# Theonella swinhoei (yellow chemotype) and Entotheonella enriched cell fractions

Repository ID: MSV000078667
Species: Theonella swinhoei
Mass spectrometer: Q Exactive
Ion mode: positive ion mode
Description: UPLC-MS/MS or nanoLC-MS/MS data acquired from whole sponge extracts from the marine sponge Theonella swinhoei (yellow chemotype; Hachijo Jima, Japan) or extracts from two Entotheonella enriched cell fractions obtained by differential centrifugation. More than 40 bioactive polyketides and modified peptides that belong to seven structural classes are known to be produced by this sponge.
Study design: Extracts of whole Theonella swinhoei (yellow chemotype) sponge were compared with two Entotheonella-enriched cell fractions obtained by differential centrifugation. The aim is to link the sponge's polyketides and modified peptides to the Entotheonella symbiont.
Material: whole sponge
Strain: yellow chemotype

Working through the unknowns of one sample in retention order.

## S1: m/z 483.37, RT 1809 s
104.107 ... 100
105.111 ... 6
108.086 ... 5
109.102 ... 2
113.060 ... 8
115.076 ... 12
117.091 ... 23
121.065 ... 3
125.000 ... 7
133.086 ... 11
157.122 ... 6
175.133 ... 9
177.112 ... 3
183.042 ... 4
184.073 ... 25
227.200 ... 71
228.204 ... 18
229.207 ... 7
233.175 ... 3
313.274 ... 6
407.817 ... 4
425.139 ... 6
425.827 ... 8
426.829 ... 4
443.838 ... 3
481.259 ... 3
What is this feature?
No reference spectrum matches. No formula scored well. Small ions: 117.091 C6H13O2+, 115.076 C6H11O2+, 113.060 C6H9O2+, 104.107 C5H14NO+. Commonly read as 104.107 (choline), though other structures fit.

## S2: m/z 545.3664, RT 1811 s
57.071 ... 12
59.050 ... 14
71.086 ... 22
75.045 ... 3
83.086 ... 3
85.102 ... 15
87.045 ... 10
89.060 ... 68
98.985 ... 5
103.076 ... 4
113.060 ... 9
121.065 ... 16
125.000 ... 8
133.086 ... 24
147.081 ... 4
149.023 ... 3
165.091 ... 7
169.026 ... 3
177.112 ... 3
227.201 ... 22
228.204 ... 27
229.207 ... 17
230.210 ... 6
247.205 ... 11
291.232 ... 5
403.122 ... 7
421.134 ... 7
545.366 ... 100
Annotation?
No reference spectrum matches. No formula scored well. Small ions: 121.065 C8H9O+, 113.060 C6H9O2+, 103.076 C5H11O2+, 89.060 C4H9O2+, 87.045 C4H7O2+, 85.102 C6H13+, 71.086 C5H11+. Commonly read as 89.060 (polyethylene glycol unit), though other structures fit.

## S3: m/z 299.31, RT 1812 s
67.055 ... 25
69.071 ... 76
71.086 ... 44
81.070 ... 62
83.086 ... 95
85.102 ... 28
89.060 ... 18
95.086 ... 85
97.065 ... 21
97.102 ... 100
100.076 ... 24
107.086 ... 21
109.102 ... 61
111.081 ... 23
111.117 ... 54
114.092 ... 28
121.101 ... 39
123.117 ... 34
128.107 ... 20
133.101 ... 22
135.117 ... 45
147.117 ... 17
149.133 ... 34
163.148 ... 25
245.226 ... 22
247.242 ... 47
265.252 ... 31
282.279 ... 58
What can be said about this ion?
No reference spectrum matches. No formula scored well. Small ions: 97.102 C7H13+, 97.065 C6H9O+, 95.086 C7H11+, 89.060 C4H9O2+, 85.102 C6H13+, 83.086 C6H11+, 81.070 C6H9+, 71.086 C5H11+, 69.071 C5H9+, 67.055 C5H7+. Commonly read as 89.060 (polyethylene glycol unit), though other structures fit.

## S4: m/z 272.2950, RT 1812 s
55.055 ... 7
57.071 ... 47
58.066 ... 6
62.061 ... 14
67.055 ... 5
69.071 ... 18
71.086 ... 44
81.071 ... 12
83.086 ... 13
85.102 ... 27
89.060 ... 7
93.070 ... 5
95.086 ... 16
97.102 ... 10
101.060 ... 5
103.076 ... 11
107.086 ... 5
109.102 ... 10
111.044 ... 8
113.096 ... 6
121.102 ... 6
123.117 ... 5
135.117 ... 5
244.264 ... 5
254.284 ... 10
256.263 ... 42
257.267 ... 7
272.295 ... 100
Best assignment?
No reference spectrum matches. No formula scored well. Small ions: 85.102 C6H13+, 71.086 C5H11+, 69.071 C5H9+, 67.055 C5H7+, 62.061 C2H8NO+, 58.066 C3H8N+.

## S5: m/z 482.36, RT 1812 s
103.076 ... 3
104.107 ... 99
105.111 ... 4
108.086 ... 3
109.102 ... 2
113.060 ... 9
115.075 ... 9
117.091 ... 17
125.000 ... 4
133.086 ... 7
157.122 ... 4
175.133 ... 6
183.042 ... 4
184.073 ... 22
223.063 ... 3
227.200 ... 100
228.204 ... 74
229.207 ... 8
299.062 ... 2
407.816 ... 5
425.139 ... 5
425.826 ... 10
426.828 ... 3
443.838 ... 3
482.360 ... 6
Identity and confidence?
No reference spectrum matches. No formula scored well. Small ions: 117.091 C6H13O2+, 115.075 C6H11O2+, 113.060 C6H9O2+, 104.107 C5H14NO+. Commonly read as 104.107 (choline), though other structures fit.

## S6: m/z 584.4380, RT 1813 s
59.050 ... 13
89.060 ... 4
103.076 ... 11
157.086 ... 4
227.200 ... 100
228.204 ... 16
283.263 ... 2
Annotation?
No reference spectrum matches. No formula scored well. Small ions: 103.076 C5H11O2+, 59.050 C3H7O+.

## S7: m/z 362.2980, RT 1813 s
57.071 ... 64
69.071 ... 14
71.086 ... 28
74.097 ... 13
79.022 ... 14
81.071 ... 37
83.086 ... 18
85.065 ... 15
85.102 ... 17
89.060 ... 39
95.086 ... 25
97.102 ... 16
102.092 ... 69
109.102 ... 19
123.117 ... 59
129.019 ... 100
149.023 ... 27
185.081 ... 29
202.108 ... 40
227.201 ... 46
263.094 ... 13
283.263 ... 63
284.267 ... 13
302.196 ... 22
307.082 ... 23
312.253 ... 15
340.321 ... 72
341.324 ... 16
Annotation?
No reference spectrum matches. No formula scored well. Small ions: 123.117 C9H15+, 109.102 C8H13+, 102.092 C5H12NO+, 97.102 C7H13+, 95.086 C7H11+, 89.060 C4H9O2+, 85.102 C6H13+, 85.065 C5H9O+, 83.086 C6H11+, 81.071 C6H9+, 74.097 C4H12N+, 71.086 C5H11+, 69.071 C5H9+. Commonly read as 89.060 (polyethylene glycol unit), though other structures fit.

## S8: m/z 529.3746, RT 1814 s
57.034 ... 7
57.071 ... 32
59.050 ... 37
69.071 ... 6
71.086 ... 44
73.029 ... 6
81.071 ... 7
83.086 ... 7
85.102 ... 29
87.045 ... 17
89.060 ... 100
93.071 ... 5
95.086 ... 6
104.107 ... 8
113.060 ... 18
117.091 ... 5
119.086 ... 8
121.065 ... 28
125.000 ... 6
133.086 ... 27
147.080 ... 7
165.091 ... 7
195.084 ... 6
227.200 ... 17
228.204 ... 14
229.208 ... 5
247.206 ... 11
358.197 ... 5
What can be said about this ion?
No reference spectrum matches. No formula scored well. Small ions: 121.065 C8H9O+, 119.086 C9H11+, 117.091 C6H13O2+, 113.060 C6H9O2+, 104.107 C5H14NO+, 95.086 C7H11+, 93.071 C7H9+, 89.060 C4H9O2+, 87.045 C4H7O2+, 85.102 C6H13+, 83.086 C6H11+, 81.071 C6H9+, 73.029 C3H5O2+, 71.086 C5H11+, 69.071 C5H9+, 59.050 C3H7O+. Commonly read as 89.060 (polyethylene glycol unit), though other structures fit.

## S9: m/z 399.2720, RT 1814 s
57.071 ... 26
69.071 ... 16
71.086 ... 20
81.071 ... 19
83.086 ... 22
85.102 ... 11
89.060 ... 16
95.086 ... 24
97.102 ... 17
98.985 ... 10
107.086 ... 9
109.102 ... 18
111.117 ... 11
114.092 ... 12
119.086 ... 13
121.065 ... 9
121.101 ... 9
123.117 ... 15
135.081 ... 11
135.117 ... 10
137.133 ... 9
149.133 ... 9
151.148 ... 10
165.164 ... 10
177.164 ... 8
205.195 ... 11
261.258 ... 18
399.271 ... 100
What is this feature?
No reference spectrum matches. No formula scored well. Small ions: 135.117 C10H15+, 123.117 C9H15+, 121.101 C9H13+, 121.065 C8H9O+, 119.086 C9H11+, 114.092 C6H12NO+, 111.117 C8H15+, 109.102 C8H13+, 107.086 C8H11+, 97.102 C7H13+, 95.086 C7H11+, 89.060 C4H9O2+, 85.102 C6H13+, 83.086 C6H11+, 81.071 C6H9+, 71.086 C5H11+, 69.071 C5H9+. Commonly read as 89.060 (polyethylene glycol unit), though other structures fit.

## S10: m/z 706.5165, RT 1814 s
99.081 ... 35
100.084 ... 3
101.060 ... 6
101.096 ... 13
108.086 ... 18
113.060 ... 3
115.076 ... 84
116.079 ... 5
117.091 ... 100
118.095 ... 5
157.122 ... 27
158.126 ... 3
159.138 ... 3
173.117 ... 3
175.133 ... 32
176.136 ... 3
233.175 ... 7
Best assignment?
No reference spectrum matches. No formula scored well. Small ions: 117.091 C6H13O2+, 115.076 C6H11O2+, 101.096 C6H13O+, 101.060 C5H9O2+, 99.081 C6H11O+.

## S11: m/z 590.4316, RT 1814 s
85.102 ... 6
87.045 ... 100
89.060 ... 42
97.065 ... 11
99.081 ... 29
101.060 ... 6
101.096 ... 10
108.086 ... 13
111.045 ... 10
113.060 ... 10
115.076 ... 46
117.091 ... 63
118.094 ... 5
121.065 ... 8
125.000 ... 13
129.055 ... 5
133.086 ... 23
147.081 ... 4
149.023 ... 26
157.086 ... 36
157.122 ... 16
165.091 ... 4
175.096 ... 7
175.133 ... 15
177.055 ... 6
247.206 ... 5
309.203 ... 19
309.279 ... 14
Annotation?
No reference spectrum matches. No formula scored well. Small ions: 117.091 C6H13O2+, 115.076 C6H11O2+, 113.060 C6H9O2+, 111.045 C6H7O2+, 101.096 C6H13O+, 101.060 C5H9O2+, 99.081 C6H11O+, 97.065 C6H9O+, 89.060 C4H9O2+, 87.045 C4H7O2+, 85.102 C6H13+. Commonly read as 89.060 (polyethylene glycol unit), though other structures fit.

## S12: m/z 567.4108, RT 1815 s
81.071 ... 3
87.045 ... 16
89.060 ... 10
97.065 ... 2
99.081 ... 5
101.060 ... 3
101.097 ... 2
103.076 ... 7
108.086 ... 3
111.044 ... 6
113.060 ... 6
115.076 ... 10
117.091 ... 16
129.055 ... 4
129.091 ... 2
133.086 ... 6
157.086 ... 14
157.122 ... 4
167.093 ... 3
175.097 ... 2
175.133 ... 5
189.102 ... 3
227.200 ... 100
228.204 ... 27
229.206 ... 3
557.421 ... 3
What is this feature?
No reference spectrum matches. No formula scored well. Small ions: 117.091 C6H13O2+, 115.076 C6H11O2+, 113.060 C6H9O2+, 111.044 C6H7O2+, 103.076 C5H11O2+, 99.081 C6H11O+, 89.060 C4H9O2+, 87.045 C4H7O2+.

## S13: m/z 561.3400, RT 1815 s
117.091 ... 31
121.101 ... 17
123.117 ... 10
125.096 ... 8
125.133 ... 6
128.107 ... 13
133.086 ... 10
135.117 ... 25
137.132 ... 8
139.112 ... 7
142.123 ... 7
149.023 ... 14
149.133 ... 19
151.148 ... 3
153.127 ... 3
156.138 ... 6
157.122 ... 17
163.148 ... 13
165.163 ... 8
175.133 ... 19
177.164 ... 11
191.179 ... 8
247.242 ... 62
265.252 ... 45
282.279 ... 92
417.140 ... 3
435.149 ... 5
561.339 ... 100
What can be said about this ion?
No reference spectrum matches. No formula scored well. Small ions: 125.133 C9H17+, 125.096 C8H13O+, 123.117 C9H15+, 121.101 C9H13+, 117.091 C6H13O2+.

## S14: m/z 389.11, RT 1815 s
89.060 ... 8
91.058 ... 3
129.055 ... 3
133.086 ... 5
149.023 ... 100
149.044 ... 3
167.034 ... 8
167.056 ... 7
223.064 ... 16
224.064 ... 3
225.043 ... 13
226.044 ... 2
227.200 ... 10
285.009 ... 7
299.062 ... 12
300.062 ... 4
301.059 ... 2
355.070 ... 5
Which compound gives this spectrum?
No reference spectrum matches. No formula scored well. Small ions: 89.060 C4H9O2+.

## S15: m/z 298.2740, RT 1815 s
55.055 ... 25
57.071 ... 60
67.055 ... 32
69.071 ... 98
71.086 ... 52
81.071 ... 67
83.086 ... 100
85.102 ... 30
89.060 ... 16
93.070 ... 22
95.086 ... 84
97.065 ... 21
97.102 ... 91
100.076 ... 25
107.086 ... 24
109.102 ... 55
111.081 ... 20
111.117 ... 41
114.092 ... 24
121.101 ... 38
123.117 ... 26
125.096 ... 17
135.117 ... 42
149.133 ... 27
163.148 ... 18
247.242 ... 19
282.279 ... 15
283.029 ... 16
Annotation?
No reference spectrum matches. No formula scored well. Small ions: 125.096 C8H13O+, 123.117 C9H15+, 114.092 C6H12NO+, 111.117 C8H15+, 111.081 C7H11O+, 109.102 C8H13+, 100.076 C5H10NO+, 97.102 C7H13+, 97.065 C6H9O+, 95.086 C7H11+, 93.070 C7H9+, 89.060 C4H9O2+, 85.102 C6H13+, 83.086 C6H11+, 81.071 C6H9+, 71.086 C5H11+, 69.071 C5H9+, 67.055 C5H7+. Commonly read as 89.060 (polyethylene glycol unit), though other structures fit.
